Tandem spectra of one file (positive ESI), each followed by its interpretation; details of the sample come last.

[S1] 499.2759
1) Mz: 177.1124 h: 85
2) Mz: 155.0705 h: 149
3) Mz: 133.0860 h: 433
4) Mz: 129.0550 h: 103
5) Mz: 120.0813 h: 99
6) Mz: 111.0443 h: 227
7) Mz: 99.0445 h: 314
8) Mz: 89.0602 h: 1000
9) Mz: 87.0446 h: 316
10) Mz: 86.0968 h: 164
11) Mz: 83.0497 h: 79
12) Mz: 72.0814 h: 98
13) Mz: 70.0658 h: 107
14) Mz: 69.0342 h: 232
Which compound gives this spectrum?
Low-mass fragments fit 155.0705 C8H11O3+, 129.0550 C6H9O3+, 120.0813 C8H10N+, 111.0443 C6H7O2+, 99.0445 C5H7O2+, 89.0602 C4H9O2+, 87.0446 C4H7O2+, 86.0968 C5H12N+, 83.0497 C5H7O+, 72.0814 C4H10N+, 70.0658 C4H8N+, 69.0342 C4H5O+. Commonly read as 89.0602 (polyethylene glycol unit), 86.0968 (leucine or isoleucine immonium), though other structures fit. Tentative formulas, best first: C23H39N4O8+ (100% of fragment height). Retention 2.8 min.

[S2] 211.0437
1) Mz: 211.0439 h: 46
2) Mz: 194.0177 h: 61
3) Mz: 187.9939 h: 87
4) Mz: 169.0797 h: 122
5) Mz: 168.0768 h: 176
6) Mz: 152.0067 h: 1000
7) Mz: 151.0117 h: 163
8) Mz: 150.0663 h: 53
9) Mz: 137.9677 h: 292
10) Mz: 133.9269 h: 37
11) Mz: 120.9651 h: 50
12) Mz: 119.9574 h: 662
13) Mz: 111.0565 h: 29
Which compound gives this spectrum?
Tentative formulas, best first: C6H16BrN2O+ (66% of fragment height). Retention 6.9 min.

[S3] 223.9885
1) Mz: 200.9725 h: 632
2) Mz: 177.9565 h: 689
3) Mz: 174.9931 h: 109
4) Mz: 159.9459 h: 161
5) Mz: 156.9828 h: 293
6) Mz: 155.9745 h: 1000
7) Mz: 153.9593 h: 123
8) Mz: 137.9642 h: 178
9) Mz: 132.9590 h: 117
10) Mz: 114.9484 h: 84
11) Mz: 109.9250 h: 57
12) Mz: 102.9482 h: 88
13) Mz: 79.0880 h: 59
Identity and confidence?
Reads as inorganic or metal-containing ion. Estimated probability 0.80. Retention 7.1 min.

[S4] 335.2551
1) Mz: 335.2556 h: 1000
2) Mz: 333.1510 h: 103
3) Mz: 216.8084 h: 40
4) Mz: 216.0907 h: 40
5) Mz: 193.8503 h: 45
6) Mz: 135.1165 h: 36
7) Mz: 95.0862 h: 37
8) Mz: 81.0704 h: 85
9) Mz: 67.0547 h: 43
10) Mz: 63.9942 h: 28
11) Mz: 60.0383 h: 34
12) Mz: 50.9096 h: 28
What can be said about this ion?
The ion is C19H36NaO3+. Another ion of the same compound would help confirm this. Retention 5.5 min.

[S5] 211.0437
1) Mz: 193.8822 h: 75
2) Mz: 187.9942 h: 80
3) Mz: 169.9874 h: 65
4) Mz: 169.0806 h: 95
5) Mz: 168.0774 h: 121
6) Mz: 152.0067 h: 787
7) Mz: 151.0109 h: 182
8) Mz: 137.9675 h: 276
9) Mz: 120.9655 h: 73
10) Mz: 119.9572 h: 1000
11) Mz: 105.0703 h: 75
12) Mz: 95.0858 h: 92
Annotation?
Low-mass fragments fit 105.0703 C8H9+. Retention 6.1 min.

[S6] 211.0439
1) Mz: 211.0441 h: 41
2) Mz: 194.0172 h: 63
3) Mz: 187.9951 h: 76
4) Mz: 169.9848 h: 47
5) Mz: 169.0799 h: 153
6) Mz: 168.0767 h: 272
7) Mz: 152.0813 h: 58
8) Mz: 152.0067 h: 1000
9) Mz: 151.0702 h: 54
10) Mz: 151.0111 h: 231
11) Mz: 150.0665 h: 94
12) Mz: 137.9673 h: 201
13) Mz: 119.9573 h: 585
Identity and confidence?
Tentative formulas, best first: C6H16BrN2O+ (48% of fragment height). Retention 7.1 min.

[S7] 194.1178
1) Mz: 194.1174 h: 1000 ann: C11H16NO2+ (precursor)
2) Mz: 189.0220 h: 24
3) Mz: 188.9246 h: 27
4) Mz: 166.1226 h: 18
5) Mz: 160.8176 h: 17
6) Mz: 157.1989 h: 17
7) Mz: 144.1174 h: 17
8) Mz: 135.0441 h: 559 ann: C8H7O2+ (loss of C3H9N)
9) Mz: 134.1046 h: 39
10) Mz: 121.0643 h: 17
11) Mz: 107.0496 h: 20
12) Mz: 86.0966 h: 13
13) Mz: 58.0660 h: 186 ann: C3H8N+
What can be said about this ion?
Tentatively (4-carboxyphenyl)methyl-trimethylazanium, C[N+](C)(C)Cc1ccc(C(=O)O)cc1 (C11H16NO2, [M]+). Estimated probability 0.56. Retention 2.4 min.
Possible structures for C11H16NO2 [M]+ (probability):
  (4-carboxyphenyl)methyl-trimethylazanium, C[N+](C)(C)Cc1ccc(C(=O)O)cc1 56%
  (3-carboxyphenyl)methyl-trimethylazanium, C[N+](C)(C)Cc1cccc(C(=O)O)c1 6%
  other 38%

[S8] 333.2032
1) Mz: 333.2034 h: 1000 ann: C18H30NaO4+ (precursor)
2) Mz: 331.1365 h: 89
3) Mz: 315.2301 h: 72
4) Mz: 315.1927 h: 244 ann: C18H28NaO3+ (loss of H2O)
5) Mz: 149.1334 h: 61 ann: C11H17+
6) Mz: 140.9398 h: 56
7) Mz: 97.0008 h: 68
8) Mz: 95.0862 h: 71 ann: C7H11+
9) Mz: 81.0707 h: 58 ann: C6H9+
10) Mz: 80.0802 h: 53
11) Mz: 67.0550 h: 60 ann: C5H7+
What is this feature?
Tentative composition C18H30NaO4+. Estimated probability 0.72. Retention 5.3 min.

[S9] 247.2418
1) Mz: 247.2420 h: 880 ann: C18H31+ (precursor)
2) Mz: 163.1482 h: 102 ann: C12H19+ (loss of C6H12)
3) Mz: 149.1323 h: 223 ann: C11H17+ (loss of C7H14)
4) Mz: 135.1169 h: 495 ann: C10H15+
5) Mz: 124.0871 h: 1000
6) Mz: 123.1170 h: 79 ann: C9H15+
7) Mz: 121.1014 h: 675 ann: C9H13+
8) Mz: 109.1015 h: 150 ann: C8H13+
9) Mz: 107.0858 h: 258 ann: C8H11+
10) Mz: 95.0860 h: 250 ann: C7H11+
11) Mz: 93.0702 h: 216 ann: C7H9+
12) Mz: 81.0705 h: 254 ann: C6H9+
13) Mz: 79.0547 h: 116 ann: C6H7+
14) Mz: 67.0549 h: 210 ann: C5H7+
What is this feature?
The ion is C18H31+. Estimated probability 1.00. Retention 6.4 min.
Possible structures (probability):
  octadeca-7,9,12-trien-6-ol, CCCCCC=CCC=CC=CC(O)CCCCC as [M+H-H2O]+ 16%
  octadeca-9,12,15-trien-8-ol, CCC=CCC=CCC=CC(O)CCCCCCC as [M+H-H2O]+ 8%
  octadeca-3,6,9,12-tetraene, CCC=CCC=CCC=CCC=CCCCCC as [M+H]+ 6%
  other 70%

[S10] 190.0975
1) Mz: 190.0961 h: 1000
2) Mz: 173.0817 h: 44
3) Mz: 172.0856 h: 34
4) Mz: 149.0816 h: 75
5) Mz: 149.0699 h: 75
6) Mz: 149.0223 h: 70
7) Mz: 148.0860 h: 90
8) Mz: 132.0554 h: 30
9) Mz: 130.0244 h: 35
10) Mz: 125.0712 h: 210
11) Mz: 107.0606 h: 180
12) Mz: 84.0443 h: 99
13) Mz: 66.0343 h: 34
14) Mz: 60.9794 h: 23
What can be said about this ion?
Tentative formulas, best first: C10H12N3O+ (40% of fragment height). The first would be C10H11N3O as [M+H]+. Under C10H12N3O+: main product ions: 132.0554 C7H6N3+, 125.0712 C6H9N2O+, 107.0606 C6H7N2+, 84.0443 C4H6NO+, 66.0343 C4H4N+. Retention 7.1 min.

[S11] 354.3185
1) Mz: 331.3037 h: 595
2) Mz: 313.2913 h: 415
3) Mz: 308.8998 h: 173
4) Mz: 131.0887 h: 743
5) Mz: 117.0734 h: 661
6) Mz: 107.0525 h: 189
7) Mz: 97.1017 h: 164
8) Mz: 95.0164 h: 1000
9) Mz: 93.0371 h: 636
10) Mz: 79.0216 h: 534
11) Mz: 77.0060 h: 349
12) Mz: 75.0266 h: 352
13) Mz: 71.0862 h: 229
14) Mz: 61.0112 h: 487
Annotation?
Low-mass fragments fit 97.1017 C7H13+, 71.0862 C5H11+. Retention 6.0 min.

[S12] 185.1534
1) Mz: 167.1431 h: 344 ann: C11H19O+ (loss of H2O)
2) Mz: 149.1325 h: 1000 ann: C11H17+ (loss of 2 H2O)
3) Mz: 121.1014 h: 322 ann: C9H13+ (loss of C2H8O2)
4) Mz: 111.0808 h: 236 ann: C7H11O+ (loss of C4H10O)
5) Mz: 109.1015 h: 234 ann: C8H13+ (loss of C3H8O2)
6) Mz: 107.0858 h: 354 ann: C8H11+ (loss of C3H10O2)
7) Mz: 97.0652 h: 292 ann: C6H9O+ (loss of C5H12O)
8) Mz: 95.0859 h: 208 ann: C7H11+ (loss of C4H10O2)
9) Mz: 93.0703 h: 404 ann: C7H9+ (loss of C4H12O2)
10) Mz: 83.0860 h: 898 ann: C6H11+
11) Mz: 81.0704 h: 271 ann: C6H9+
12) Mz: 69.0705 h: 777 ann: C5H9+
13) Mz: 57.0706 h: 202 ann: C4H9+
14) Mz: 55.0550 h: 265 ann: C4H7+
Annotation?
[M+H]+ of C11H20O2; probably delta-Undecalactone, CCCCCCC1CCCC(=O)O1 or a near isomer. Estimated probability 0.80. Retention 5.5 min.
Possible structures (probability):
  delta-Undecalactone, CCCCCCC1CCCC(=O)O1 as [M+H]+ 23%
  11-hydroxyundecanoic acid, O=C(O)CCCCCCCCCCO as [M+H-H2O]+ 6%
  CCCCCCC1(C)CCC(=O)O1 as [M+H]+ 4%
  other 67%

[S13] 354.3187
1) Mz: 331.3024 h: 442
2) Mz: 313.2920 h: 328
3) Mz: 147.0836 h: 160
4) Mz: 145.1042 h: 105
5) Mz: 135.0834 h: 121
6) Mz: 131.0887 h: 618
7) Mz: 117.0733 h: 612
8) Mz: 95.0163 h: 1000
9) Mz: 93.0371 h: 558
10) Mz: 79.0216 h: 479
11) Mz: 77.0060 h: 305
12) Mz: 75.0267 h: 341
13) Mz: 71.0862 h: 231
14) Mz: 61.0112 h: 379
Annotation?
Low-mass fragments fit 71.0862 C5H11+. Retention 7.1 min.

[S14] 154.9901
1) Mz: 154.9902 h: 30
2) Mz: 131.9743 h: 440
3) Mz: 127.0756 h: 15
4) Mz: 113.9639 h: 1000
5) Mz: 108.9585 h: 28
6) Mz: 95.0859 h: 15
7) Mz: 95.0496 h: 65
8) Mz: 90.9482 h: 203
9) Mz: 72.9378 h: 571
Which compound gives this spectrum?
Reads as inorganic or metal-containing ion. Estimated probability 0.80. Retention 5.1 min.

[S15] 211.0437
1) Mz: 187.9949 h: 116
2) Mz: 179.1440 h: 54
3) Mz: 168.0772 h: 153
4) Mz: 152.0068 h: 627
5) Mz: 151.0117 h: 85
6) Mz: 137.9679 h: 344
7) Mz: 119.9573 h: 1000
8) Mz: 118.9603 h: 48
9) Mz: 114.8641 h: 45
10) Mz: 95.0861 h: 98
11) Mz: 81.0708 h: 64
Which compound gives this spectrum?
Low-mass fragments fit 81.0708 C6H9+. Retention 6.4 min.

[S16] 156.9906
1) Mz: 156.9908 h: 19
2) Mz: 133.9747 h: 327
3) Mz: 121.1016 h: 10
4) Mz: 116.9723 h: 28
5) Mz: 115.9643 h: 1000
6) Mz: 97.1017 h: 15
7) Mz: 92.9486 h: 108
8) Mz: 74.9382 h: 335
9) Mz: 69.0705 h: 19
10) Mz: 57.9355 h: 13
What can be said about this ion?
Reads as inorganic or metal-containing ion. Estimated probability 0.80. Retention 6.9 min.

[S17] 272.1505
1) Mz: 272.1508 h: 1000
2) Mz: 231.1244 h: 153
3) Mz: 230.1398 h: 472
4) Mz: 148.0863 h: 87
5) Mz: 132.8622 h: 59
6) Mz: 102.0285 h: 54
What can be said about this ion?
Mass differences fit C2H2O to 230.1398. Retention 7.3 min.

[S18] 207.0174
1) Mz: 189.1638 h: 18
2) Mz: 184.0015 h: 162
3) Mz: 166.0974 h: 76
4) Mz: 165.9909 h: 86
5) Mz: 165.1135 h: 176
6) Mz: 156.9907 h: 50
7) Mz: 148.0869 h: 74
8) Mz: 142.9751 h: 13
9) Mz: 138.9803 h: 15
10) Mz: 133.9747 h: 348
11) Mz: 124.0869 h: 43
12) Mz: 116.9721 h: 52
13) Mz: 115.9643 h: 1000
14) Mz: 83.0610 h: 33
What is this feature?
No confident match or formula. Retention 6.3 min.

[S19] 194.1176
1) Mz: 194.1170 h: 1000 ann: C11H16NO2+ (precursor)
2) Mz: 152.0808 h: 22
3) Mz: 141.1875 h: 18
4) Mz: 135.0441 h: 541 ann: C8H7O2+ (loss of C3H9N)
5) Mz: 123.8825 h: 22
6) Mz: 107.0491 h: 35 ann: C7H7O+ (loss of C4H9NO)
7) Mz: 76.9183 h: 16
8) Mz: 58.0659 h: 167 ann: C3H8N+
Which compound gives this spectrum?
Tentatively (4-carboxyphenyl)methyl-trimethylazanium, C[N+](C)(C)Cc1ccc(C(=O)O)cc1 (C11H16NO2, [M]+). Estimated probability 0.58. Retention 6.4 min.
Possible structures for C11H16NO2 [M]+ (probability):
  (4-carboxyphenyl)methyl-trimethylazanium, C[N+](C)(C)Cc1ccc(C(=O)O)cc1 58%
  (3-carboxyphenyl)methyl-trimethylazanium, C[N+](C)(C)Cc1cccc(C(=O)O)c1 6%
  other 36%

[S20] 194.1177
1) Mz: 194.1176 h: 1000 ann: C11H16NO2+ (precursor)
2) Mz: 188.9248 h: 305
3) Mz: 170.9144 h: 106
4) Mz: 167.0533 h: 23
5) Mz: 135.0442 h: 522 ann: C8H7O2+ (loss of C3H9N)
6) Mz: 109.1295 h: 20
7) Mz: 107.0492 h: 22 ann: C7H7O+ (loss of C4H9NO)
8) Mz: 86.0975 h: 18
9) Mz: 84.0815 h: 25 ann: C5H10N+
10) Mz: 58.0659 h: 168 ann: C3H8N+
Best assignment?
Tentatively (4-carboxyphenyl)methyl-trimethylazanium, C[N+](C)(C)Cc1ccc(C(=O)O)cc1 (C11H16NO2, [M]+). Class: Benzene and substituted derivatives. Estimated probability 0.50. Retention 0.8 min.
Possible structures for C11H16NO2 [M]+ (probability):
  (4-carboxyphenyl)methyl-trimethylazanium, C[N+](C)(C)Cc1ccc(C(=O)O)cc1 50%
  (3-carboxyphenyl)methyl-trimethylazanium, C[N+](C)(C)Cc1cccc(C(=O)O)c1 3%
  other 47%

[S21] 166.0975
1) Mz: 166.0974 h: 426 ann: C8H12N3O+ (precursor)
2) Mz: 149.0709 h: 18
3) Mz: 148.0868 h: 29
4) Mz: 142.9663 h: 16
5) Mz: 133.9747 h: 148
6) Mz: 125.0821 h: 28
7) Mz: 125.0711 h: 81 ann: C6H9N2O+ (loss of C2H3N)
8) Mz: 124.0871 h: 1000 ann: C6H10N3+ (loss of C2H2O)
9) Mz: 116.9722 h: 172
10) Mz: 115.9643 h: 515
11) Mz: 102.9567 h: 25
12) Mz: 98.9617 h: 14
13) Mz: 84.9462 h: 20
14) Mz: 84.0450 h: 63 ann: C4H6NO+ (loss of C4H6N2)
Which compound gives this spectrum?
C8H12N3O+; most likely C8H11N3O as [M+H]+. No structure assigned. This scan alone may not settle the call. Estimated probability 0.88. Retention 7.0 min.

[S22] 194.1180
1) Mz: 194.1176 h: 1000 ann: C11H16NO2+ (precursor)
2) Mz: 188.9247 h: 47
3) Mz: 170.9128 h: 18
4) Mz: 149.0593 h: 18
5) Mz: 135.0441 h: 536 ann: C8H7O2+ (loss of C3H9N)
6) Mz: 107.0495 h: 44 ann: C7H7O+ (loss of C4H9NO)
7) Mz: 84.0813 h: 24 ann: C5H10N+
8) Mz: 58.0659 h: 139 ann: C3H8N+
What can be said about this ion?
Tentatively (4-carboxyphenyl)methyl-trimethylazanium, C[N+](C)(C)Cc1ccc(C(=O)O)cc1 (C11H16NO2, [M]+). Estimated probability 0.57. Retention 2.1 min.
Possible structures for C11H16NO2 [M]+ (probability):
  (4-carboxyphenyl)methyl-trimethylazanium, C[N+](C)(C)Cc1ccc(C(=O)O)cc1 57%
  (3-carboxyphenyl)methyl-trimethylazanium, C[N+](C)(C)Cc1cccc(C(=O)O)c1 6%
  other 37%

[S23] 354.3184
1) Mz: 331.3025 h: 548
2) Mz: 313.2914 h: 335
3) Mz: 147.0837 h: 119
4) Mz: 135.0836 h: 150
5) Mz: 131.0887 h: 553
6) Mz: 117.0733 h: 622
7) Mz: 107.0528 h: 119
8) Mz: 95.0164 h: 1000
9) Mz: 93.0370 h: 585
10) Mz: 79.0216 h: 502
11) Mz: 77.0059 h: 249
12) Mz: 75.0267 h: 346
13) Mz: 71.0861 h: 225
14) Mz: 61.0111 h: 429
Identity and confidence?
Low-mass fragments fit 71.0861 C5H11+. Retention 6.5 min.

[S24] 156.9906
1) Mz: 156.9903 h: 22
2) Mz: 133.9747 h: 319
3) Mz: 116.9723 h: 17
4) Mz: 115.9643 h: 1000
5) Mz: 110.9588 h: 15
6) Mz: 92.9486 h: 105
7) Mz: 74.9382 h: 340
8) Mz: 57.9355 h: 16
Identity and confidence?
Reads as inorganic or metal-containing ion. Estimated probability 0.80. Retention 6.1 min.

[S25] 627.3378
1) Mz: 502.2556 h: 341 ann: C26H36N3O7+
2) Mz: 484.2435 h: 96 ann: C26H34N3O6+
3) Mz: 466.2334 h: 142 ann: C26H32N3O5+
4) Mz: 377.1705 h: 1000 ann: C19H25N2O6+
5) Mz: 359.1609 h: 153 ann: C19H23N2O5+
6) Mz: 345.1434 h: 47
7) Mz: 301.1553 h: 44 ann: C17H21N2O3+
8) Mz: 299.1399 h: 55 ann: C17H19N2O3+
9) Mz: 180.1022 h: 106 ann: C10H14NO2+
10) Mz: 126.0917 h: 77 ann: C7H12NO+
11) Mz: 120.0807 h: 48 ann: C8H10N+
12) Mz: 89.0601 h: 50
13) Mz: 86.0970 h: 76 ann: C5H12N+
14) Mz: 83.0863 h: 47 ann: C6H11+
Identity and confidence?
Tentative composition C33H47N4O8+. Estimated probability 0.63. Retention 3.3 min.

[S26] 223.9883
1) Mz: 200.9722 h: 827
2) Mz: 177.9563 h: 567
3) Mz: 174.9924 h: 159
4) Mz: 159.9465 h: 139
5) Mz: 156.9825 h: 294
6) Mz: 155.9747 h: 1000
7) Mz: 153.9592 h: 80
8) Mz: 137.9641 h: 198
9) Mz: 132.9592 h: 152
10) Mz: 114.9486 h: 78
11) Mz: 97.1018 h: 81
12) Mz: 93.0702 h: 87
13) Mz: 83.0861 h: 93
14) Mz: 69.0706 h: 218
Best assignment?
Reads as inorganic or metal-containing ion. Estimated probability 0.80. Retention 6.8 min.

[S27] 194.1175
1) Mz: 194.1171 h: 1000 ann: C11H16NO2+ (precursor)
2) Mz: 177.0780 h: 24
3) Mz: 152.1178 h: 34
4) Mz: 152.0819 h: 50
5) Mz: 135.0916 h: 30
6) Mz: 135.0441 h: 568 ann: C8H7O2+ (loss of C3H9N)
7) Mz: 129.9790 h: 27
8) Mz: 107.0499 h: 26 ann: C7H7O+ (loss of C4H9NO)
9) Mz: 58.0659 h: 138 ann: C3H8N+
What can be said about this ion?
Tentatively (4-carboxyphenyl)methyl-trimethylazanium, C[N+](C)(C)Cc1ccc(C(=O)O)cc1 (C11H16NO2, [M]+). Estimated probability 0.57. Retention 6.6 min.
Possible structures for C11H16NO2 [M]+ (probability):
  (4-carboxyphenyl)methyl-trimethylazanium, C[N+](C)(C)Cc1ccc(C(=O)O)cc1 57%
  (3-carboxyphenyl)methyl-trimethylazanium, C[N+](C)(C)Cc1cccc(C(=O)O)c1 6%
  other 37%

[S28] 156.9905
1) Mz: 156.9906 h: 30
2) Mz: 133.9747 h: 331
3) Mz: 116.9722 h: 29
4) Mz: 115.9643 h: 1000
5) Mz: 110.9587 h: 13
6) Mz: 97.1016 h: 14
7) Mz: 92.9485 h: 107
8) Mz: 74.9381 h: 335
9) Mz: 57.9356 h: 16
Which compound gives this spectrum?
Reads as inorganic or metal-containing ion. Estimated probability 0.80. Retention 6.6 min.

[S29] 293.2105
1) Mz: 293.2104 h: 1000 ann: C18H29O3+ (precursor)
2) Mz: 275.2003 h: 227 ann: C18H27O2+ (loss of H2O)
3) Mz: 177.1276 h: 179 ann: C12H17O+
4) Mz: 168.1017 h: 514
5) Mz: 133.1015 h: 143 ann: C10H13+
6) Mz: 121.1015 h: 169 ann: C9H13+
7) Mz: 119.0860 h: 159 ann: C9H11+
8) Mz: 113.0600 h: 214 ann: C6H9O2+
9) Mz: 109.1012 h: 314 ann: C8H13+
10) Mz: 95.0861 h: 431 ann: C7H11+
11) Mz: 93.0703 h: 203 ann: C7H9+
12) Mz: 81.0705 h: 441 ann: C6H9+
13) Mz: 71.0863 h: 157 ann: C5H11+
14) Mz: 67.0549 h: 304 ann: C5H7+
What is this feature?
The ion is C18H29O3+. Estimated probability 1.00. Retention 5.3 min.

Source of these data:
Organism or sample type: Homo sapiens
Instrument: Q Exactive
Run details: treatment: anti-inflammatory diet; material: feces; extract: methanol-water (1:1); clinical group: rheumatoid arthritis; time: visit T2; method: C18 reverse phase, ESI positive, Q Exactive
Data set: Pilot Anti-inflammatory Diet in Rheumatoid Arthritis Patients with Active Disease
